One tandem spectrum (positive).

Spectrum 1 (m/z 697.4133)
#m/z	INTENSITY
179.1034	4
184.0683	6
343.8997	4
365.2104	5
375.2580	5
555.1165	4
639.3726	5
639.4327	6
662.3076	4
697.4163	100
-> The ion is C35H62NaO12+. This ion alone may not settle the call. Observed at 6.5 min.

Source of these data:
Source given for the study: animalia
Mass spectrometer: maXis
Preparation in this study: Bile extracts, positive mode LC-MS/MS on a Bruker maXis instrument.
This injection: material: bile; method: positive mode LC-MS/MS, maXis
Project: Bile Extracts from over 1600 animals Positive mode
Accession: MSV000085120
